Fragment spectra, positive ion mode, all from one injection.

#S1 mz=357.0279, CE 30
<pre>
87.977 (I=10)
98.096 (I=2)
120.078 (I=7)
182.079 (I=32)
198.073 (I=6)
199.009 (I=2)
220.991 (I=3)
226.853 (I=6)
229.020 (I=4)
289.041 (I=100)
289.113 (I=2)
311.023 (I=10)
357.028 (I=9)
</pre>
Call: Candidate ion formulas, none certain: C9H18NaO9S2+ (score 0.28, explains 83%).

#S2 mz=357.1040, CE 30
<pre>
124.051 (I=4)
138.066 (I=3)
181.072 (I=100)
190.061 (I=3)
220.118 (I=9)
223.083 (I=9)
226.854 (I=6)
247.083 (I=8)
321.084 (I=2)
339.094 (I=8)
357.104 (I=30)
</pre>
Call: Candidate ion formulas, none certain: C13H17N4O8+ (score 0.90, explains 82%). If right, neutral C13H16N4O8, [M+H]+. If C13H17N4O8+: peaks explained: 339.094 C13H15N4O7+, 247.083 C11H11N4O3+, 223.083 C9H11N4O3+, 181.072 C7H9N4O2+, 124.051 C5H6N3O+. Losses from the precursor: C6H8O6 to 181.072.

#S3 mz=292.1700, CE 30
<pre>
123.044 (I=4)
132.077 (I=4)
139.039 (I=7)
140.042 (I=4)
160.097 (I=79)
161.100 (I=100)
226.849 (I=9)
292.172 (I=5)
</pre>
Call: Fragments with one fitting formula: 160.097 C7H14NO3+.

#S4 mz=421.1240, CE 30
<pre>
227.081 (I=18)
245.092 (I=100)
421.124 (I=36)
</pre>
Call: Best ion formula, uncertain: C19H21N2O9+. Estimated probability 0.66.
Peak assignments: 227.081 C13H11N2O2+ (loss of C6H10O7); 245.092 C13H13N2O3+ (loss of C6H8O6); 421.124 precursor

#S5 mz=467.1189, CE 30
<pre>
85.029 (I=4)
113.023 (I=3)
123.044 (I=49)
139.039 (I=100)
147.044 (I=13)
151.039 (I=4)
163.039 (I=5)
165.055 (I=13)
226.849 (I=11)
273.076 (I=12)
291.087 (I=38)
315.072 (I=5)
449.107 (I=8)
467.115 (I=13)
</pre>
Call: Tentatively Epicatechin-7-glucuronide, O=C(O)C1OC(Oc2cc(O)c3c(c2)OC(c2ccc(O)c(O)c2)C(O)C3)C(O)C(O)C1O or a related isomer (C21H22O12, [M+H]+). Class: Flavonoids. Estimated probability 0.51.
Peak assignments: 85.029 C4H5O2+; 123.044 C7H7O2+; 139.039 C7H7O3+; 147.044 C9H7O2+; 163.039 C9H7O3+; 165.055 C9H9O3+; 273.076 C15H13O5+ (loss of C6H10O7); 291.087 C15H15O6+ (loss of C6H8O6); 315.072 C13H15O9+ (loss of C8H8O3); 449.107 C21H21O11+ (loss of H2O); 467.115 precursor

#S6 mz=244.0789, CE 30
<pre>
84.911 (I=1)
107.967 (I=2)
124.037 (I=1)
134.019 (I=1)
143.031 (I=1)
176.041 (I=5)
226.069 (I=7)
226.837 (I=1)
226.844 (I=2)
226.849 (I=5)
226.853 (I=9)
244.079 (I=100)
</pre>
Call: Likely formula C8H15NO6 ([M+Na]+, ion C8H15NNaO6+).

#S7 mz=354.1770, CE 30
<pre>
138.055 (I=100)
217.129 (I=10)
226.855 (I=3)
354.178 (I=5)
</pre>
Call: Best ion formula, uncertain: C15H24N5O5+. Estimated probability 0.68.
Peak assignments: 138.055 C7H8NO2+; 217.129 C8H17N4O3+ (loss of C7H7NO2); 354.178 precursor

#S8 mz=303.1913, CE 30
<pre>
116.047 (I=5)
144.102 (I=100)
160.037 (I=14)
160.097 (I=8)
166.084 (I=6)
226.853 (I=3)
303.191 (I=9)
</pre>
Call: Candidate ion formulas, none certain: C14H27N2O5+ (score 0.88, explains 88%). If right, neutral C14H26N2O5, [M+H]+. If C14H27N2O5+: fragment formulas: 160.097 C7H14NO3+, 144.102 C7H14NO2+.
